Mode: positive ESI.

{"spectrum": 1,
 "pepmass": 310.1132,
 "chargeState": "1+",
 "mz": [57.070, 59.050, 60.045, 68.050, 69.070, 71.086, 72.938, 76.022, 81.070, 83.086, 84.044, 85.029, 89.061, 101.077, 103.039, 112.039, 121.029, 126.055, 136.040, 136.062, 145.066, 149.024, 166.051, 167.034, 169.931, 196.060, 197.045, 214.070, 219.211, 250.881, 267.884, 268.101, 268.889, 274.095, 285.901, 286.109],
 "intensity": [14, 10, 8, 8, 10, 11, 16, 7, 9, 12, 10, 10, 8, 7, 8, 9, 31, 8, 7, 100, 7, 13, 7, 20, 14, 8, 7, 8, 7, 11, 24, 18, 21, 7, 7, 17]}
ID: Ion formula probably C11H20NO9+. Some main peaks are unassigned, so the spectrum may be mixed.

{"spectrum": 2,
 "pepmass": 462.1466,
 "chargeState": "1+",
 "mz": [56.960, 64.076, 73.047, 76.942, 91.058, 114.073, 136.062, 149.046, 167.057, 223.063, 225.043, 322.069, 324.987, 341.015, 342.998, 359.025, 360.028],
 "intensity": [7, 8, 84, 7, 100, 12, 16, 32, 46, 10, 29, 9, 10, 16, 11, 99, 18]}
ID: Reads as siloxane background ion. Confidence 0.95.

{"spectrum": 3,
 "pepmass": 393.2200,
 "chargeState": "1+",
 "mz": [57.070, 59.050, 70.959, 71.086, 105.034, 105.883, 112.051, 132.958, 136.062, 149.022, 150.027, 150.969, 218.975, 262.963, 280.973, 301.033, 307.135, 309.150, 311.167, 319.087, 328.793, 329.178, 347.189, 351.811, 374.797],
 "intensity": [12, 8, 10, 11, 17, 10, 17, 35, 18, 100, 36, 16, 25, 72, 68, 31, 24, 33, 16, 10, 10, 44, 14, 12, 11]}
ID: Small ions: 136.062 C5H6N5+, 112.051 C4H6N3O+, 71.086 C5H11+, 59.050 C3H7O+, 57.070 C4H9+. No confident formula. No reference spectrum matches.

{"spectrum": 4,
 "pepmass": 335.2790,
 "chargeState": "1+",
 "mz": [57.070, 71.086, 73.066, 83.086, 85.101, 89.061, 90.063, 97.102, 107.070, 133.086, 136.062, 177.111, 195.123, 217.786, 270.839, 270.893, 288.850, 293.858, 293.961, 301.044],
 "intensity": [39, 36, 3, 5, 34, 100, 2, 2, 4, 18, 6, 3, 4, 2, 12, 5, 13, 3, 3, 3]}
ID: [M+H]+ of C18H38O5; a weak lead is 2-[2-[2-(2-decoxyethoxy)ethoxy]ethoxy]ethanol, CCCCCCCCCCOCCOCCOCCOCCO or something close to it. Confidence 0.53.
Ranked candidates for C18H38O5 [M+H]+: 2-[2-[2-(2-decoxyethoxy)ethoxy]ethoxy]ethanol, CCCCCCCCCCOCCOCCOCCOCCO, p=53%; 2-[2-[2-[2-(3-methylnonoxy)ethoxy]ethoxy]ethoxy]ethanol, CCCCCCC(C)CCOCCOCCOCCOCCO, p=3%; 2-[2-[2-[2-(8-methylnonoxy)ethoxy]ethoxy]ethoxy]ethanol, CC(C)CCCCCCCOCCOCCOCCOCCO, p=3%; something else, p=41%
Annotated peaks: 107.070 C4H11O3+; 85.101 C6H13+; 83.086 C6H11+; 71.086 C5H11+; 57.070 C4H9+

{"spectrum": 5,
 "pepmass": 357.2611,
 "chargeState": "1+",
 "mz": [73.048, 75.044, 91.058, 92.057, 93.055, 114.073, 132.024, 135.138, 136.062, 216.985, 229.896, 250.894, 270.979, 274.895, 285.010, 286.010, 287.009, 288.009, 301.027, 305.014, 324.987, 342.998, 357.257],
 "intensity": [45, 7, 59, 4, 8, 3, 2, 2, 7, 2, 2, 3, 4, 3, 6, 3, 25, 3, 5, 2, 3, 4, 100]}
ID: Small ions: 136.062 C5H6N5+, 93.055 C3H9O3+, 75.044 C3H7O2+. No confident formula. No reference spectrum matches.

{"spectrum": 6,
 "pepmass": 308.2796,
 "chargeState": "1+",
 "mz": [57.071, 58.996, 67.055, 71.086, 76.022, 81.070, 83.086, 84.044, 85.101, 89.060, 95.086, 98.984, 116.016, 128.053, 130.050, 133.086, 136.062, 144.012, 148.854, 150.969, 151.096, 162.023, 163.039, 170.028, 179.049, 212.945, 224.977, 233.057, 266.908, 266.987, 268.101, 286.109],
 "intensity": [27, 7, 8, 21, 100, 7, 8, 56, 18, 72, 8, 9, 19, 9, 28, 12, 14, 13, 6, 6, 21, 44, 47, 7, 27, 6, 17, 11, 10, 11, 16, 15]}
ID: Ion formula probably C16H38NO4+.

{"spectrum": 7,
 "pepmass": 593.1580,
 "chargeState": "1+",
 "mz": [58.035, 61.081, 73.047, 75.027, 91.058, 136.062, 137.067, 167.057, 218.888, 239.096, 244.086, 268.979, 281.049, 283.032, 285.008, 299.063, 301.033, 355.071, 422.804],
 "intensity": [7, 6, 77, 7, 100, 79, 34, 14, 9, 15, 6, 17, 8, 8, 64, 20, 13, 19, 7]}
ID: Small ions: 167.057 C6H7N4O2+, 136.062 C5H6N5+. No confident formula. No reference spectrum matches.

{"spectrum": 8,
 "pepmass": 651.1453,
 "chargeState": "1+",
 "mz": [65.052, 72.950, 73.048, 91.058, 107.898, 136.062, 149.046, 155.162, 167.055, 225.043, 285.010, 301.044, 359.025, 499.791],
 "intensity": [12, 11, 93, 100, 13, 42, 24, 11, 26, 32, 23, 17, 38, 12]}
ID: Reads as siloxane background ion. Confidence 0.95.

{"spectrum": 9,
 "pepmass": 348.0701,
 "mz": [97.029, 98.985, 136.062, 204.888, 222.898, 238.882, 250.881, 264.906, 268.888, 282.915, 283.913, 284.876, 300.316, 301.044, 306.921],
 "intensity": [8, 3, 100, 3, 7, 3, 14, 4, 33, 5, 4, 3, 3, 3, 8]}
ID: [M+H]+ of C10H14N5O7P; best candidate, uncertain: adenosine 5'-monophosphate, Nc1ncnc2c1ncn2C1OC(COP(=O)(O)O)C(O)C1O. Class: Purine nucleotides. A better scan would help confirm this. Confidence 0.58.
Ranked candidates for C10H14N5O7P [M+H]+: adenosine 5'-monophosphate, Nc1ncnc2c1ncn2C1OC(COP(=O)(O)O)C(O)C1O, p=58%; 7-(5-O-phosphono-ribofuranosyl)-7H-purin-2-amine, N=c1nc2ncn(C3OC(COP(=O)(O)O)C(O)C3O)c2c[nH]1, p=4%; Alpha-adenosine monophosphate, Nc1ncnc2ncn(C3OC(COP(=O)(O)O)C(O)C3O)c12, p=3%; 2'-Adenylic acid, Nc1ncnc2c1ncn2C1OC(CO)C(O)C1OP(=O)(O)O, p=3%; something else, p=32%
Annotated peaks: 97.029 C5H5O2+

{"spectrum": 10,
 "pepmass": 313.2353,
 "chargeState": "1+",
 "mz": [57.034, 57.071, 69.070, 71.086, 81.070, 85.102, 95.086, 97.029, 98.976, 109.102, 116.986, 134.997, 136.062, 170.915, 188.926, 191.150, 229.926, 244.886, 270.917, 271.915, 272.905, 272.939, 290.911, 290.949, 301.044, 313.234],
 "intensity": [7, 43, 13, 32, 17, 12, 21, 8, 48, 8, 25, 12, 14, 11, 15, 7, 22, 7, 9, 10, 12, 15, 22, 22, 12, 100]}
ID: Small ions: 109.102 C8H13+, 97.029 C5H5O2+, 95.086 C7H11+, 81.070 C6H9+, 71.086 C5H11+, 69.070 C5H9+, 57.071 C4H9+, 57.034 C3H5O+. No confident formula. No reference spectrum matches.

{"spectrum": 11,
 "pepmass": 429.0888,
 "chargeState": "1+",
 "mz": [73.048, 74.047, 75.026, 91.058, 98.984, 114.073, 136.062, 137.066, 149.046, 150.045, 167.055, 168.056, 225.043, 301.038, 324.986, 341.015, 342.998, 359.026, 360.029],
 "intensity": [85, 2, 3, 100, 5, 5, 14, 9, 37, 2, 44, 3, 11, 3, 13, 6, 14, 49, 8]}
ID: Reads as siloxane background ion. Confidence 0.95.

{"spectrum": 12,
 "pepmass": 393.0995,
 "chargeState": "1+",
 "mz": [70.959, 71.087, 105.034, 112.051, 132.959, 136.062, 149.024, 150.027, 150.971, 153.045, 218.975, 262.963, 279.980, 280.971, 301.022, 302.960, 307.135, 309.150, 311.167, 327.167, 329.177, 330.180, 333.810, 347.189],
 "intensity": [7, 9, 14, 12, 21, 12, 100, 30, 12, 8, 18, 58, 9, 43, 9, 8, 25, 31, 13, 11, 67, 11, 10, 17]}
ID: Small ions: 136.062 C5H6N5+, 112.051 C4H6N3O+. No confident formula. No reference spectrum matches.

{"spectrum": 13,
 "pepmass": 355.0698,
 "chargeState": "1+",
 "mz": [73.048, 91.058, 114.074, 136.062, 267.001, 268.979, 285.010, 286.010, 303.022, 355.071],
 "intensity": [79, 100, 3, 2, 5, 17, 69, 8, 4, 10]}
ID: Reads as siloxane background ion. Confidence 0.95.

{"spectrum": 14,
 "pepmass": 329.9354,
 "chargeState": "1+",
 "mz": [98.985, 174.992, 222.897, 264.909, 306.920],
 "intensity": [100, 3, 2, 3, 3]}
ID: Reads as inorganic or metal-containing ion. Confidence 0.80.

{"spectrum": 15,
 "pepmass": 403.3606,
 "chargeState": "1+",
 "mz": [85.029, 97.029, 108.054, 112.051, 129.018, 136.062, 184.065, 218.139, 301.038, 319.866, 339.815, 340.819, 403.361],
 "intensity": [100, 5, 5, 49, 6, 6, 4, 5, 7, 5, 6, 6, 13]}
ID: Small ions: 136.062 C5H6N5+, 112.051 C4H6N3O+, 85.029 C4H5O2+. No confident formula. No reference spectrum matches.

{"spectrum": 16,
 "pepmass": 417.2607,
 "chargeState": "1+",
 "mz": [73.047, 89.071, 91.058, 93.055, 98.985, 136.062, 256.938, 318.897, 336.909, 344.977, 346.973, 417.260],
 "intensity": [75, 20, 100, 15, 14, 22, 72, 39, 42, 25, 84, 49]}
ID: Ion formula probably C20H42KO6+. This ion alone may not settle the call. Some main peaks are unassigned, so the spectrum may be mixed.

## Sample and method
Species named by the depositors: Rattus norvegicus
MS platform: Thermo Q Exactive HF-X Orbitrap
Run details: method: positive ion mode, reversed phase HSS T3; material: Rat H9C2 cell line; chromatography: Reversed phase; ACQUITY UPLC HSS T3 (100 x 2.1mm,1.8um)
Dataset: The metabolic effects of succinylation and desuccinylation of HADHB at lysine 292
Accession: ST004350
